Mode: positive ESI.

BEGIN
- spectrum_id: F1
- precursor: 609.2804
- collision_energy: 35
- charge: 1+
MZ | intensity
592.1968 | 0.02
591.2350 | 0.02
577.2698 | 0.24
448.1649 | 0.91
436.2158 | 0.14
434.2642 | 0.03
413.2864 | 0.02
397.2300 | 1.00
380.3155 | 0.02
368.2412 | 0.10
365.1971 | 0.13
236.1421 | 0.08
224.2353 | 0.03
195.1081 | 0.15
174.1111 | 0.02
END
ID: Best ion formula, uncertain: C33H41N2O9+. This scan alone may not settle the call. It comes off at 20.8 min.

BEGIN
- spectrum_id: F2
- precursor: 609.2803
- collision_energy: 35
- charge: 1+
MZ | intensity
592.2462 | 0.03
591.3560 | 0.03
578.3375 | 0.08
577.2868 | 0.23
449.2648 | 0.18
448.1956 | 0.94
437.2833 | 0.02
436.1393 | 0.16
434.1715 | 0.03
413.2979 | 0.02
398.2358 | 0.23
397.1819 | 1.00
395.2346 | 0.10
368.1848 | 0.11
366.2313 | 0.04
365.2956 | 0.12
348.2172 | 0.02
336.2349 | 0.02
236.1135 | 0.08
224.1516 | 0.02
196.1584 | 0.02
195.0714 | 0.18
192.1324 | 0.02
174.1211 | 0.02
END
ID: Tentatively Reserpine, COC(=O)C1C2CC3c4[nH]c5cc(OC)ccc5c4CCN3CC2CC(OC(=O)c2cc(OC)c(OC)c(OC)c2)C1OC (C33H40N2O9, [M+H]+). This scan alone may not settle the call. It comes off at 20.8 min.
Possible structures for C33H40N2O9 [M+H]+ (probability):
- 0.57 Reserpine, COC(=O)C1C2CC3c4[nH]c5cc(OC)ccc5c4CCN3CC2CC(OC(=O)c2cc(OC)c(OC)c(OC)c2)C1OC
- 0.11 Methoserpidine, COC(=O)C1C2CC3c4[nH]c5ccc(OC)cc5c4CCN3CC2CC(OC(=O)c2cc(OC)c(OC)c(OC)c2)C1OC
- 0.32 other
Fragment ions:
- 236.1135 = C9H18NO6+
- 365.2956 = C25H37N2+
- 368.1848 = C22H26NO4+
- 436.1393 = C24H22NO7+
- 448.1956 = C23H30NO8+

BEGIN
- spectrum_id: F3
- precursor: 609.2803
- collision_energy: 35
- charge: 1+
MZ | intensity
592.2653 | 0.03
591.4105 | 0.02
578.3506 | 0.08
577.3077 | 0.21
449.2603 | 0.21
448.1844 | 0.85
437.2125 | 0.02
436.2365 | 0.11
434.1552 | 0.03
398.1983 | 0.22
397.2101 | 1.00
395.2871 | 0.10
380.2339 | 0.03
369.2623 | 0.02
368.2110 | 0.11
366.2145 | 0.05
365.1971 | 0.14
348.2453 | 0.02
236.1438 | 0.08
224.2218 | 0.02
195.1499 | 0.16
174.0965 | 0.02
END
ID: Tentatively Reserpine, COC(=O)C1C2CC3c4[nH]c5cc(OC)ccc5c4CCN3CC2CC(OC(=O)c2cc(OC)c(OC)c(OC)c2)C1OC (C33H40N2O9, [M+H]+). It comes off at 20.9 min.
Possible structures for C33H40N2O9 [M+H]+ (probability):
- 0.56 Reserpine, COC(=O)C1C2CC3c4[nH]c5cc(OC)ccc5c4CCN3CC2CC(OC(=O)c2cc(OC)c(OC)c(OC)c2)C1OC
- 0.23 Methoserpidine, COC(=O)C1C2CC3c4[nH]c5ccc(OC)cc5c4CCN3CC2CC(OC(=O)c2cc(OC)c(OC)c(OC)c2)C1OC
- 0.21 other
Fragment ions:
- 195.1499 = C11H19N2O+
- 236.1438 = C17H18N+
- 365.1971 = C20H29O6+
- 397.2101 = C23H29N2O4+
- 398.1983 = C23H28NO5+

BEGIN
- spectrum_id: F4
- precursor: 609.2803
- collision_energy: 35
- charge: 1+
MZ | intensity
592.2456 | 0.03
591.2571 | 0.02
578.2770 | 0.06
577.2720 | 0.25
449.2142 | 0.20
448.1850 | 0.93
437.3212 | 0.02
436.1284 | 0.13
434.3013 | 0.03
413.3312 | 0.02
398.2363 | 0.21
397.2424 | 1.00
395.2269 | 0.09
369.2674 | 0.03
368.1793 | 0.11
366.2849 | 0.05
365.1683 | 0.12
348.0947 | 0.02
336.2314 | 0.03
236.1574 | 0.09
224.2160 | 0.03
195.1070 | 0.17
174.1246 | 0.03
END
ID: Composition C33H41N2O9+; not identified further. This scan alone may not settle the call. It comes off at 20.9 min.

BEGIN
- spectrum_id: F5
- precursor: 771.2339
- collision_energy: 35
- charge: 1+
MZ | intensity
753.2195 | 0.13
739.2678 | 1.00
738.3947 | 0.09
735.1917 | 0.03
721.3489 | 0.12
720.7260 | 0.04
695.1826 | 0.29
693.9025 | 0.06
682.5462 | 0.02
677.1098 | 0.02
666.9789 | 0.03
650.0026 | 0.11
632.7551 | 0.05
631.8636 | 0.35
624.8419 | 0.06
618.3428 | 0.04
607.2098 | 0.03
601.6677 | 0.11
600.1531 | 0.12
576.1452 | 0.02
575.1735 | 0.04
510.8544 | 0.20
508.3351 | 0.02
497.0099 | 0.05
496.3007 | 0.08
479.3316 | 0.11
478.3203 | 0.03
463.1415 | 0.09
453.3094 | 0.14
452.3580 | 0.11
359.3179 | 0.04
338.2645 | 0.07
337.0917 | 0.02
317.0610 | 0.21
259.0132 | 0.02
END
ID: Best ion formula, uncertain: C34H43O20+. Much of the strong signal is not assigned to this ion. It comes off at 20.9 min.

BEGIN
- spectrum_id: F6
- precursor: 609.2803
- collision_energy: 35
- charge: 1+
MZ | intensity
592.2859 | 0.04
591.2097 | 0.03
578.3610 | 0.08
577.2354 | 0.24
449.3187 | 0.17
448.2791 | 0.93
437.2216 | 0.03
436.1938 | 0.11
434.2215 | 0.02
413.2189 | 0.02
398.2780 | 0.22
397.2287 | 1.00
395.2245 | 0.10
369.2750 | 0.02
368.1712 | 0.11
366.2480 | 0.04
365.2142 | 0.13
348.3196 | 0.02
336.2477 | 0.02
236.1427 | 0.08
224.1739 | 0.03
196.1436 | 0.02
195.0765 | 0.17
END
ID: Tentatively Reserpine, COC(=O)C1C2CC3c4[nH]c5cc(OC)ccc5c4CCN3CC2CC(OC(=O)c2cc(OC)c(OC)c(OC)c2)C1OC (C33H40N2O9, [M+H]+). This scan alone may not settle the call. It comes off at 20.9 min.
Possible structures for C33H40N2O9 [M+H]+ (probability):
- 0.57 Reserpine, COC(=O)C1C2CC3c4[nH]c5cc(OC)ccc5c4CCN3CC2CC(OC(=O)c2cc(OC)c(OC)c(OC)c2)C1OC
- 0.11 Methoserpidine, COC(=O)C1C2CC3c4[nH]c5ccc(OC)cc5c4CCN3CC2CC(OC(=O)c2cc(OC)c(OC)c(OC)c2)C1OC
- 0.32 other
Fragment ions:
- 195.0765 = C9H11N2O3+
- 236.1427 = C17H18N+
- 368.1712 = C18H26NO7+
- 397.2287 = C27H29N2O+
- 436.1938 = C22H30NO8+

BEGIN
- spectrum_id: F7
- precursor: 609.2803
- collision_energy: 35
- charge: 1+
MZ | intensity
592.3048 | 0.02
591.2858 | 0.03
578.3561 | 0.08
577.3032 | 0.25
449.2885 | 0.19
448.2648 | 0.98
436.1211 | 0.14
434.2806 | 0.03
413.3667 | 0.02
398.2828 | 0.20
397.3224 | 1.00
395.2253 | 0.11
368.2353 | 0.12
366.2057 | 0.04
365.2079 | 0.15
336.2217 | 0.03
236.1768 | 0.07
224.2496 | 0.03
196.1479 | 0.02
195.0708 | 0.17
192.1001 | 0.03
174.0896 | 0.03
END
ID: Best ion formula, uncertain: C33H41N2O9+. It comes off at 21.0 min.

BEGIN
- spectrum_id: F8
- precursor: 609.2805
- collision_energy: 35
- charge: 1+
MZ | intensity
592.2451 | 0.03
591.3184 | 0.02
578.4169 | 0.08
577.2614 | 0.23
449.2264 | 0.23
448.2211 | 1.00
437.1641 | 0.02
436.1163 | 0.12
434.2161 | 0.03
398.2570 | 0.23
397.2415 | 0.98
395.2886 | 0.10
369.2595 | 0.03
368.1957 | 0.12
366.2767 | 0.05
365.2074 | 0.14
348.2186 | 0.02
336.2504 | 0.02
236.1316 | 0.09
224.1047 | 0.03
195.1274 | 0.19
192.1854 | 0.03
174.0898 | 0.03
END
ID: Best ion formula, uncertain: C33H41N2O9+. This scan alone may not settle the call. It comes off at 21.0 min.

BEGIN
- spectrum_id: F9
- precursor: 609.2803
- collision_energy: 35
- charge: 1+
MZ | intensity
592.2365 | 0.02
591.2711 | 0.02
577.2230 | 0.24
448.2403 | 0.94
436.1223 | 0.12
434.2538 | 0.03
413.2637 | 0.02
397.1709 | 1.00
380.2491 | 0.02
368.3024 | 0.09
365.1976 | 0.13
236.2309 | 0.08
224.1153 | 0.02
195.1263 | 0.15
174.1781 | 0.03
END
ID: Tentatively Reserpine, COC(=O)C1C2CC3c4[nH]c5cc(OC)ccc5c4CCN3CC2CC(OC(=O)c2cc(OC)c(OC)c(OC)c2)C1OC (C33H40N2O9, [M+H]+). This scan alone may not settle the call. It comes off at 21.0 min.
Possible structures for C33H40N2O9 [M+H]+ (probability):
- 0.51 Reserpine, COC(=O)C1C2CC3c4[nH]c5cc(OC)ccc5c4CCN3CC2CC(OC(=O)c2cc(OC)c(OC)c(OC)c2)C1OC
- 0.21 Methoserpidine, COC(=O)C1C2CC3c4[nH]c5ccc(OC)cc5c4CCN3CC2CC(OC(=O)c2cc(OC)c(OC)c(OC)c2)C1OC
- 0.28 other
Fragment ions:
- 365.1976 = C20H29O6+

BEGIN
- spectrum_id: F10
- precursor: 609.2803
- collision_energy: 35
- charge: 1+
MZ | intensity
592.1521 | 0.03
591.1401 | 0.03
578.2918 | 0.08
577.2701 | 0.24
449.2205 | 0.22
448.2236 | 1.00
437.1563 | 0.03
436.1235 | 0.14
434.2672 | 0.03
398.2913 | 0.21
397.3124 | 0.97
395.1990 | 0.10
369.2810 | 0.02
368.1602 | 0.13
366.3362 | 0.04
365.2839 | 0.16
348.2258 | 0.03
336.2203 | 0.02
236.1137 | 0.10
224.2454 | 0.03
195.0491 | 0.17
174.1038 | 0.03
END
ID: Tentatively Reserpine, COC(=O)C1C2CC3c4[nH]c5cc(OC)ccc5c4CCN3CC2CC(OC(=O)c2cc(OC)c(OC)c(OC)c2)C1OC (C33H40N2O9, [M+H]+). This scan alone may not settle the call. It comes off at 21.0 min.
Possible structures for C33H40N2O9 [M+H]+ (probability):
- 0.52 Reserpine, COC(=O)C1C2CC3c4[nH]c5cc(OC)ccc5c4CCN3CC2CC(OC(=O)c2cc(OC)c(OC)c(OC)c2)C1OC
- 0.19 Methoserpidine, COC(=O)C1C2CC3c4[nH]c5ccc(OC)cc5c4CCN3CC2CC(OC(=O)c2cc(OC)c(OC)c(OC)c2)C1OC
- 0.29 other
Fragment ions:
- 195.0491 = C6H11O7+
- 236.1137 = C9H18NO6+
- 365.2839 = C26H37O+

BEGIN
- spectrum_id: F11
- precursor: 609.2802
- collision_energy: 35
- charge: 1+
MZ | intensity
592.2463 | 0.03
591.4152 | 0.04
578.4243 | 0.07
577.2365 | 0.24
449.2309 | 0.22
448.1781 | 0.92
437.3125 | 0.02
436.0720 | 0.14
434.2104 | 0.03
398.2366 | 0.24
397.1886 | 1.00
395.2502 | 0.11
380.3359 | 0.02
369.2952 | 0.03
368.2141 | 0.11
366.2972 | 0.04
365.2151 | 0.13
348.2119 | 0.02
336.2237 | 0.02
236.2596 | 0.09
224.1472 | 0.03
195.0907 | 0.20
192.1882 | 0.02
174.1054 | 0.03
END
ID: [M+H]+ of C33H40N2O9; a weak lead is Methoserpidine, COC(=O)C1C2CC3c4[nH]c5ccc(OC)cc5c4CCN3CC2CC(OC(=O)c2cc(OC)c(OC)c(OC)c2)C1OC or something close to it. This scan alone may not settle the call. It comes off at 21.1 min.
Possible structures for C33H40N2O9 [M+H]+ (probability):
- 0.30 Reserpine, COC(=O)C1C2CC3c4[nH]c5cc(OC)ccc5c4CCN3CC2CC(OC(=O)c2cc(OC)c(OC)c(OC)c2)C1OC
- 0.15 Methoserpidine, COC(=O)C1C2CC3c4[nH]c5ccc(OC)cc5c4CCN3CC2CC(OC(=O)c2cc(OC)c(OC)c(OC)c2)C1OC
- 0.55 other
Fragment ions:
- 195.0907 = C13H11N2+
- 365.2151 = C17H33O8+
- 448.1781 = C26H26NO6+

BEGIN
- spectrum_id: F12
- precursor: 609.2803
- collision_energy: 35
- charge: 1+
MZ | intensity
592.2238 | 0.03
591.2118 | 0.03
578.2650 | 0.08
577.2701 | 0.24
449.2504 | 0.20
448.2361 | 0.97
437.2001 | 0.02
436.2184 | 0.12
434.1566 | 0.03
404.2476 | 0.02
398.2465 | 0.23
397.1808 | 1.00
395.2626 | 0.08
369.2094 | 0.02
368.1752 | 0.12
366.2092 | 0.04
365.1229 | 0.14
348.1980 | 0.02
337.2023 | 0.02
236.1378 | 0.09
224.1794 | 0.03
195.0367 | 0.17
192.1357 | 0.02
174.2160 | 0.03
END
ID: Tentatively Reserpine, COC(=O)C1C2CC3c4[nH]c5cc(OC)ccc5c4CCN3CC2CC(OC(=O)c2cc(OC)c(OC)c(OC)c2)C1OC (C33H40N2O9, [M+H]+). This scan alone may not settle the call. It comes off at 21.1 min.
Possible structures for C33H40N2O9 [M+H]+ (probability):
- 0.51 Reserpine, COC(=O)C1C2CC3c4[nH]c5cc(OC)ccc5c4CCN3CC2CC(OC(=O)c2cc(OC)c(OC)c(OC)c2)C1OC
- 0.21 Methoserpidine, COC(=O)C1C2CC3c4[nH]c5ccc(OC)cc5c4CCN3CC2CC(OC(=O)c2cc(OC)c(OC)c(OC)c2)C1OC
- 0.28 other
Fragment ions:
- 365.1229 = C18H21O8+
- 397.1808 = C27H25O3+
- 398.2465 = C28H32NO+

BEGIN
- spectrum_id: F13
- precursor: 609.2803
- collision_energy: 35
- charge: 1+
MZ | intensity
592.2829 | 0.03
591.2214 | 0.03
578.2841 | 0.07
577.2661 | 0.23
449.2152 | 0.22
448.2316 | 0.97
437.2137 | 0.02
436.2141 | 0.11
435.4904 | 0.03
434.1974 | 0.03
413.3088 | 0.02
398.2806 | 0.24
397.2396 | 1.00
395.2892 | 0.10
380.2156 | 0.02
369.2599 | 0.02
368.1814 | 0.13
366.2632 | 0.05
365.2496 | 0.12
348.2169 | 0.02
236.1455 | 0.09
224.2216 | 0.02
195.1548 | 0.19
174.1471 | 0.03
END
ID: Tentatively Reserpine, COC(=O)C1C2CC3c4[nH]c5cc(OC)ccc5c4CCN3CC2CC(OC(=O)c2cc(OC)c(OC)c(OC)c2)C1OC (C33H40N2O9, [M+H]+). This scan alone may not settle the call. It comes off at 21.1 min.
Possible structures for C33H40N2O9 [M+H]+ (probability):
- 0.51 Reserpine, COC(=O)C1C2CC3c4[nH]c5cc(OC)ccc5c4CCN3CC2CC(OC(=O)c2cc(OC)c(OC)c(OC)c2)C1OC
- 0.21 Methoserpidine, COC(=O)C1C2CC3c4[nH]c5ccc(OC)cc5c4CCN3CC2CC(OC(=O)c2cc(OC)c(OC)c(OC)c2)C1OC
- 0.28 other
Fragment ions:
- 236.1455 = C17H18N+
- 365.2496 = C25H33O2+
- 436.2141 = C26H30NO5+
- 448.2316 = C24H34NO7+

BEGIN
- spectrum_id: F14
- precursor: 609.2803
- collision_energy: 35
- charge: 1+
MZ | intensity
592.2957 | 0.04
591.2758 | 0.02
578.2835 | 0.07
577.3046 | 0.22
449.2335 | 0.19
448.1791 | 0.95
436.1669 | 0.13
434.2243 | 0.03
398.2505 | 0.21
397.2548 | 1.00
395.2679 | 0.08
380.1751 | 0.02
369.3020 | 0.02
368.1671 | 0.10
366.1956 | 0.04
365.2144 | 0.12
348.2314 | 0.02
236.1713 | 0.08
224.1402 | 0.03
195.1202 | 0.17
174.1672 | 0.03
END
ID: Best ion formula, uncertain: C33H41N2O9+. This scan alone may not settle the call. It comes off at 21.1 min.

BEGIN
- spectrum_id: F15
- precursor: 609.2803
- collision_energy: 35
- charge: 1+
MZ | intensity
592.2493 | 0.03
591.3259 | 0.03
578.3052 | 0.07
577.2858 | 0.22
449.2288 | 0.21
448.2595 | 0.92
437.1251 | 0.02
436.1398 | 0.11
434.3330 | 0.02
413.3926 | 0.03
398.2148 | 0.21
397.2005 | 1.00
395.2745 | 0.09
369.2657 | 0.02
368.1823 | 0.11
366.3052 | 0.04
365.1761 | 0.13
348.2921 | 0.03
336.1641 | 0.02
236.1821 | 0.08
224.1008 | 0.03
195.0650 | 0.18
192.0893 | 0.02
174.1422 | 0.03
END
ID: Tentatively Reserpine, COC(=O)C1C2CC3c4[nH]c5cc(OC)ccc5c4CCN3CC2CC(OC(=O)c2cc(OC)c(OC)c(OC)c2)C1OC (C33H40N2O9, [M+H]+). This scan alone may not settle the call. It comes off at 21.2 min.
Possible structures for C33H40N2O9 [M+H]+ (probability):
- 0.51 Reserpine, COC(=O)C1C2CC3c4[nH]c5cc(OC)ccc5c4CCN3CC2CC(OC(=O)c2cc(OC)c(OC)c(OC)c2)C1OC
- 0.17 Methoserpidine, COC(=O)C1C2CC3c4[nH]c5ccc(OC)cc5c4CCN3CC2CC(OC(=O)c2cc(OC)c(OC)c(OC)c2)C1OC
- 0.03 COC(=O)C1=C(OC)C(OC(=O)c2cc(OC)c(OC)c(OC)c2)CC2CN3CCC4c5ccc(OC)cc5NC4C3CC12
- 0.29 other
Fragment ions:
- 195.0650 = C10H11O4+
- 365.1761 = C23H25O4+
- 395.2745 = C30H35+
- 436.1398 = C24H22NO7+

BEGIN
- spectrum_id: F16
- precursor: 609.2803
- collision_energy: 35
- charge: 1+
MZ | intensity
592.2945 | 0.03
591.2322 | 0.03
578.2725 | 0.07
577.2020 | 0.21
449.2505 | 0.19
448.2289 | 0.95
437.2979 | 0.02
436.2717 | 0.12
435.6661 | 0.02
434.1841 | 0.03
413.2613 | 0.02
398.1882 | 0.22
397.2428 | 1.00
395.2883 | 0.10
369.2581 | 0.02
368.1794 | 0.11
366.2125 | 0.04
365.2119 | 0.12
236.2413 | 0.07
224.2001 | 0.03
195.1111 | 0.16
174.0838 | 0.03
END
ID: Best ion formula, uncertain: C33H41N2O9+. This scan alone may not settle the call. It comes off at 21.2 min.
Possible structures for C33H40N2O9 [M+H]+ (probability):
- 0.30 Reserpine, COC(=O)C1C2CC3c4[nH]c5cc(OC)ccc5c4CCN3CC2CC(OC(=O)c2cc(OC)c(OC)c(OC)c2)C1OC
- 0.16 Methoserpidine, COC(=O)C1C2CC3c4[nH]c5ccc(OC)cc5c4CCN3CC2CC(OC(=O)c2cc(OC)c(OC)c(OC)c2)C1OC
- 0.03 COC(=O)C1C2CC3c4[nH]c5cc(CO)ccc5c4CCN3CC2CC(OC(=O)c2cc(OC)c(OC)c(OC)c2)C1OC
- 0.03 COC(=O)C1C2CC3C4N=c5cc(OC)ccc5=C4CCN3CC2CC(OC(=O)c2cc(OC)c(OC)c(OC)c2)C1OC
- 0.48 other
Fragment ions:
- 195.1111 = C10H15N2O2+
- 365.2119 = C24H29O3+
- 398.1882 = C30H24N+

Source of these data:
Species named by the depositors: Cucurbita maxima
Acquired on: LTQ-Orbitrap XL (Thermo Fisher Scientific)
Sample metadata: isolate: KDRI2022_SE67_CM0001; tissue: fruit; organism: Cucurbita maxima
Study: LC-MS analysis of boiled squash
